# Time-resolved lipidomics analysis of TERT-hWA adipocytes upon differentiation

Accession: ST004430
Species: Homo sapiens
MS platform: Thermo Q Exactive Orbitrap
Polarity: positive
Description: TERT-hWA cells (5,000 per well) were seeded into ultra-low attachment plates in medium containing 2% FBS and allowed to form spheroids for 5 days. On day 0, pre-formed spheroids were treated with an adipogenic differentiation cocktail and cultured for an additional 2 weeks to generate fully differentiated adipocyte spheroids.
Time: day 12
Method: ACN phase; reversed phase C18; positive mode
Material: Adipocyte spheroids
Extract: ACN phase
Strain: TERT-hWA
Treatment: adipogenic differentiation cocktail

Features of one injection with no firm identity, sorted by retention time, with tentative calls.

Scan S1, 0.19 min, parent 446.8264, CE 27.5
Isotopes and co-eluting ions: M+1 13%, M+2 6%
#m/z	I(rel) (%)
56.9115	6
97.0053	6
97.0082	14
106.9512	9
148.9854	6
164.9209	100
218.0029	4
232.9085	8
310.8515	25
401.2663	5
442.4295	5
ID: Likely inorganic or metal-containing ion.

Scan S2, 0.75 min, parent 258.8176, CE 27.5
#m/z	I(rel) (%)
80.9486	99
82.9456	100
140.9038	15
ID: Likely inorganic or metal-containing ion.

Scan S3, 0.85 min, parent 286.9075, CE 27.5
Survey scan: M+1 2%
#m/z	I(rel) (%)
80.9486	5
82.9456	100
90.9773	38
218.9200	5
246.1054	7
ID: Likely inorganic or metal-containing ion.

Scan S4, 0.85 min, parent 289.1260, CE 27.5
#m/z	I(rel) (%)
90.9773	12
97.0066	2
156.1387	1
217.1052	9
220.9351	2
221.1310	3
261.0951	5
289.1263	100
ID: Composition C11H22NaO7+; not identified further. Another ion of the same compound would help confirm this. The spectrum may be mixed.

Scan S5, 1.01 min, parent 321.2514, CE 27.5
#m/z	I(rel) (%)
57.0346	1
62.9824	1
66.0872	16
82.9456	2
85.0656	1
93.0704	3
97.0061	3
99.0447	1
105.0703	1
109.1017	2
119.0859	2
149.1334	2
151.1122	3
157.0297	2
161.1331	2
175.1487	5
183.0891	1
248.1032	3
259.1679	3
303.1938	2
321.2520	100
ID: Composition C17H34N2NaO2+; not identified further. Another ion of the same compound would help confirm this. The spectrum may be mixed.

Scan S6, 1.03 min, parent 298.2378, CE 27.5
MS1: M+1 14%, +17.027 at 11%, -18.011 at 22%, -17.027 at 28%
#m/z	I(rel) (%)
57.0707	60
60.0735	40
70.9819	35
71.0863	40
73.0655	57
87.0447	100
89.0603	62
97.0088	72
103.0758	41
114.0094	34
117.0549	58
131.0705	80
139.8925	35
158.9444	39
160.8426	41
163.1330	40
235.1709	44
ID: Tentative composition C17H32NO3+.
Assigned peaks: 57.0707 = C4H9+ | 71.0863 = C5H11+ | 73.0655 = C4H9O+ | 87.0447 = C4H7O2+ | 103.0758 = C5H11O2+ | 117.0549 = C5H9O3+ | 131.0705 = C6H11O3+ | 163.1330 = C8H19O3+ | 235.1709 = C15H23O2+ (loss of C2H9NO)

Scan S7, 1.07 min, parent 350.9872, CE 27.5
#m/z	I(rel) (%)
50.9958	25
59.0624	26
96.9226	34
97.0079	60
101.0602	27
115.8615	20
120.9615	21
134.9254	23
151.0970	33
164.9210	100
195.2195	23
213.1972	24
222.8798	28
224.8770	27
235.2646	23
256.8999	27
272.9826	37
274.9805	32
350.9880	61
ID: By mass alone: 101.0602 C5H9O2+. The spectrum may be mixed.

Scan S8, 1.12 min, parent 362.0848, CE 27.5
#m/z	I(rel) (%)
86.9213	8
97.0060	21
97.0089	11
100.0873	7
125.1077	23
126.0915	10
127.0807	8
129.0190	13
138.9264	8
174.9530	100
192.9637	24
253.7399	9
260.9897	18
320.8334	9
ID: By mass alone: 129.0190 C5H5O4+, 126.0915 C7H12NO+, 125.1077 C7H13N2+, 100.0873 C4H10N3+. The spectrum may be mixed.

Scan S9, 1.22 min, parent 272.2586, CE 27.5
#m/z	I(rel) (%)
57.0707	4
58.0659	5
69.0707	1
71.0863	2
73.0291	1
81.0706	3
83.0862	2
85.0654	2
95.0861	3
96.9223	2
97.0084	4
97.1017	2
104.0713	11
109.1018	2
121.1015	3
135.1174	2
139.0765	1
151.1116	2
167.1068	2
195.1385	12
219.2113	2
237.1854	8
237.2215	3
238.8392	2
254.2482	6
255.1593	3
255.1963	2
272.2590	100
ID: Tentative composition C16H34NO2+. The spectrum may be mixed.
Assigned peaks: 57.0707 = C4H9+ | 58.0659 = C3H8N+ | 69.0707 = C5H9+ | 71.0863 = C5H11+ | 73.0291 = C3H5O2+ | 81.0706 = C6H9+ | 83.0862 = C6H11+ | 85.0654 = C5H9O+ | 95.0861 = C7H11+ | 97.1017 = C7H13+ | 104.0713 = C4H10NO2+ | 109.1018 = C8H13+ | 121.1015 = C9H13+ | 135.1174 = C10H15+ | 219.2113 = C16H27+ (loss of 2 H2O + NH3) | 237.2215 = C16H29O+ (loss of H2O + NH3) | 254.2482 = C16H32NO+ (loss of H2O) | 272.2590 = C16H34NO2+ precursor
Ranked candidates for C16H33NO2 [M+H]+: 2-(Dodecyldimethylammonio)acetate, CCCCCCCCCCCC[N+](C)(C)CC(=O)[O-] (0.22) | none of these (0.78)

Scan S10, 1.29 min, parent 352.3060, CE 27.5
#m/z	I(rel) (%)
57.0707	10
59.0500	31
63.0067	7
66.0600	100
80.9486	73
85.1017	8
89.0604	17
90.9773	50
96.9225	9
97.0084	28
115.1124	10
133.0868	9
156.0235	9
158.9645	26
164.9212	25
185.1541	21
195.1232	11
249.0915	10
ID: Tentative composition C18H42NO5+. The call may need more than this one scan. Some main peaks are unassigned, so the spectrum may be mixed. The spectrum may be mixed.

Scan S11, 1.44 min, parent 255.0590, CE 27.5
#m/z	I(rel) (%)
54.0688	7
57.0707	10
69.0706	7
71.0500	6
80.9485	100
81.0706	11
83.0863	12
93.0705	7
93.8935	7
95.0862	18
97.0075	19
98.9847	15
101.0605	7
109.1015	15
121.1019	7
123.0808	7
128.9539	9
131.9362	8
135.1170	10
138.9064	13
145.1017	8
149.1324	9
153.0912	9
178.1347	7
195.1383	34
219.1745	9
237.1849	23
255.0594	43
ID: Unassigned. The spectrum may be mixed.

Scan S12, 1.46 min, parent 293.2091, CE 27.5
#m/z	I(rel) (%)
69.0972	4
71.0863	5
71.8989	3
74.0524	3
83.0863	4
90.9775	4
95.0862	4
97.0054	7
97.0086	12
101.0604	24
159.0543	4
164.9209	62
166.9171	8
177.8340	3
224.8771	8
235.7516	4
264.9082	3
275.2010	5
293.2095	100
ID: By mass alone: 101.0604 C5H9O2+, 95.0862 C7H11+. The spectrum may be mixed.

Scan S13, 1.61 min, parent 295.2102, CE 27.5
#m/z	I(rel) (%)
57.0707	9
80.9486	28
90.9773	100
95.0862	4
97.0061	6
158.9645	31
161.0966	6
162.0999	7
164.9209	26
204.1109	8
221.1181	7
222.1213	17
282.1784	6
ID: Composition C17H28NO3+; not identified further. What was isolated is the M+1 isotope of that ion. The spectrum may be mixed.

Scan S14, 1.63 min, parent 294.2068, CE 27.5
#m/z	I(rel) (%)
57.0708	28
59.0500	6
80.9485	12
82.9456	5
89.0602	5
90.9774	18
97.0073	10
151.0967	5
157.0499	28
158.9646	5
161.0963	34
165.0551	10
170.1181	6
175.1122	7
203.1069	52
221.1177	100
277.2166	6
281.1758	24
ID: Composition C17H28NO3+; not identified further. A better scan would help confirm this. The spectrum may be mixed.
Assigned peaks: 57.0708 = C4H9+ | 59.0500 = C3H7O+ | 161.0963 = C11H13O+ | 165.0551 = C9H9O3+ | 170.1181 = C9H16NO2+ | 175.1122 = C12H15O+ | 221.1177 = C13H17O3+ (loss of C4H11N)

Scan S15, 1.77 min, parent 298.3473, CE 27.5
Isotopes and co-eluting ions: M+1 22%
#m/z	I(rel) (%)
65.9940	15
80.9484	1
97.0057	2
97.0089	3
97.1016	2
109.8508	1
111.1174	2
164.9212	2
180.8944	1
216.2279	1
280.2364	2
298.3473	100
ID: By mass alone: 97.1016 C7H13+.

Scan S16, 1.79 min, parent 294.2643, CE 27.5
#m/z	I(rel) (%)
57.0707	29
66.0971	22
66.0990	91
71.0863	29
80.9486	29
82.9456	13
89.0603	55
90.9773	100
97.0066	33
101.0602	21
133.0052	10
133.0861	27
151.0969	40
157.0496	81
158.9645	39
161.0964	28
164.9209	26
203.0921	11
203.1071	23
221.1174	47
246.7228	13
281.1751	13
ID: Likely formula C15H32O4 ([M+NH4]+, ion C15H36NO4+). Some main peaks are unassigned, so the spectrum may be mixed. The spectrum may be mixed.

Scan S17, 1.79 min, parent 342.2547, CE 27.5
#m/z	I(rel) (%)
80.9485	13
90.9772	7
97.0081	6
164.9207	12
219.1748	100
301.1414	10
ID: No confident match or formula. The spectrum may be mixed.

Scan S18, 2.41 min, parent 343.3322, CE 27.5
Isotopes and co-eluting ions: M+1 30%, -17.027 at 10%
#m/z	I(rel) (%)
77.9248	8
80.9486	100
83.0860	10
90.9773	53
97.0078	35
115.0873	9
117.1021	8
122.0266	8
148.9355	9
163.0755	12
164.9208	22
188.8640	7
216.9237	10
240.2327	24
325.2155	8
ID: By mass alone: 115.0873 C5H11N2O+, 83.0860 C6H11+.

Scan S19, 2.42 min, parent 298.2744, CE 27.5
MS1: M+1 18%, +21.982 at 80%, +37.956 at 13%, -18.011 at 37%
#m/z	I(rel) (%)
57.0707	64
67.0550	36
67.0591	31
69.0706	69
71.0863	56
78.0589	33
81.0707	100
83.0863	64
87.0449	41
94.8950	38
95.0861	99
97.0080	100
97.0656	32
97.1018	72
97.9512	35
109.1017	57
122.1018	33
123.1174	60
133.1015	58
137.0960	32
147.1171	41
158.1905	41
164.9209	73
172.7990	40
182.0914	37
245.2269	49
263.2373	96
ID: Composition C18H36NO2+; not identified further.
Assigned peaks: 57.0707 = C4H9+ | 67.0550 = C5H7+ | 69.0706 = C5H9+ | 71.0863 = C5H11+ | 81.0707 = C6H9+ | 83.0863 = C6H11+ | 87.0449 = C4H7O2+ | 95.0861 = C7H11+ | 97.0656 = C6H9O+ | 97.1018 = C7H13+ | 109.1017 = C8H13+ | 123.1174 = C9H15+ | 133.1015 = C10H13+ | 137.0960 = C9H13O+ | 147.1171 = C11H15+ | 158.1905 = C10H24N+ | 245.2269 = C18H29+ (loss of 2 H2O + NH3) | 263.2373 = C18H31O+ (loss of H2O + NH3)
